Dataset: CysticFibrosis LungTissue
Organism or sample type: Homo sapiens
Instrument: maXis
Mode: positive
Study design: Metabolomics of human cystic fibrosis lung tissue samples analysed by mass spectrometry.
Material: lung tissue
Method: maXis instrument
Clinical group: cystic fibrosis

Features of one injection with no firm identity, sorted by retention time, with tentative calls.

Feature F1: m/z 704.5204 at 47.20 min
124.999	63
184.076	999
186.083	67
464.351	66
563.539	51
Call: C38H75NO8P+; most likely C38H74NO8P as [M+H]+. No structure assigned. Likely class: Glycerophospholipids. Confidence 0.77.
Assigned peaks: m/z 563.539 C37H71O3+; m/z 464.351 C24H51NO5P+; m/z 124.999 C2H6O4P+

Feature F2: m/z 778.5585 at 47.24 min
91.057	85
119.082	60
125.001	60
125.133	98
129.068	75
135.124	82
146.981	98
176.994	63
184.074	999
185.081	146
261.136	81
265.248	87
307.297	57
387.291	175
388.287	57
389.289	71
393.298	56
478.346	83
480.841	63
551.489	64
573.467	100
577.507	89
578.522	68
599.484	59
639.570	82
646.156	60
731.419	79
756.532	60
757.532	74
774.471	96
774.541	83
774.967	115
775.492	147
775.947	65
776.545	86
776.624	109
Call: Ion formula probably C41H81NO10P+. Confidence 0.58.
Assigned peaks: m/z 551.489 C38H63O2+; m/z 393.298 C24H41O4+; m/z 389.289 C21H41O6+; m/z 388.287 C24H38NO3+; m/z 387.291 C25H39O3+; m/z 307.297 C21H39O+; m/z 261.136 C12H21O6+; m/z 185.081 C9H13O4+; m/z 176.994 C5H6O5P+; m/z 129.068 C10H9+; m/z 125.133 C9H17+; m/z 125.001 C2H6O4P+

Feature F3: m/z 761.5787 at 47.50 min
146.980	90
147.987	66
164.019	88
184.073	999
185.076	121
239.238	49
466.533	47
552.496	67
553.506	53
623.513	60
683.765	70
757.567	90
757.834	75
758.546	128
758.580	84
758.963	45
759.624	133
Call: Ion formula probably C41H82N2O8P+.
Assigned peaks: m/z 466.533 C32H68N+; m/z 239.238 C16H31O+; m/z 184.073 C5H15NO4P+

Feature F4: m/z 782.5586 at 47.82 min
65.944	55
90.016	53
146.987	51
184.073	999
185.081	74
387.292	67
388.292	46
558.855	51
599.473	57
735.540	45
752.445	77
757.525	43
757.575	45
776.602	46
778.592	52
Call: Ion formula probably C42H82NNaO8P+. A better scan would help confirm this. Confidence 0.66.
Assigned peaks: m/z 388.292 C19H44NNaO3P+

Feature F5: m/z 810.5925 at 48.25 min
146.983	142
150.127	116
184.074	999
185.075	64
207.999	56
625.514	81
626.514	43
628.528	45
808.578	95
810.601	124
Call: A weak lead: PC 38:4, C46H84NO8P, [M+H]+. A better scan would help confirm this. Confidence 0.58.
Assigned peaks: m/z 810.601 C46H85NO8P+ (precursor); m/z 207.999 C5H7NO6P+; m/z 150.127 C10H16N+; m/z 146.983 C4H4O4P+

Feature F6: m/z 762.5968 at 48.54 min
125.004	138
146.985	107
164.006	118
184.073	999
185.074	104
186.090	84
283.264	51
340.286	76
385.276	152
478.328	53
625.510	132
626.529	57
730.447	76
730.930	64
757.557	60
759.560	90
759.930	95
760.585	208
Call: Likely the lipid PC 34:0 (C42H84NO8P, [M+H]+). Confidence 0.83.
Assigned peaks: m/z 478.328 C24H49NO6P+; m/z 340.286 C20H38NO3+; m/z 283.264 C18H35O2+; m/z 184.073 C5H15NO4P+; m/z 146.985 C4H4O4P+

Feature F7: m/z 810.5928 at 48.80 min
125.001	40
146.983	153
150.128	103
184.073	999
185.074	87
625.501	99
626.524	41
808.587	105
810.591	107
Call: A weak lead: PC 38:4, C46H84NO8P, [M+H]+. A better scan would help confirm this. Confidence 0.57.
Assigned peaks: m/z 184.073 C5H15NO4P+; m/z 150.128 C10H16N+; m/z 146.983 C4H4O4P+; m/z 125.001 C2H6O4P+

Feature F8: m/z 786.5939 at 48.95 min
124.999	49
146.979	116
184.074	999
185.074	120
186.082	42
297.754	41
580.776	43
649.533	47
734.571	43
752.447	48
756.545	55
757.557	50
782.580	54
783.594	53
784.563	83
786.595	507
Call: Ion formula probably C44H85NO8P+. Confidence 0.74.
Assigned peaks: m/z 786.595 C44H85NO8P+ (precursor); m/z 734.571 C40H81NO8P+; m/z 649.533 C40H74O4P+; m/z 124.999 C2H6O4P+
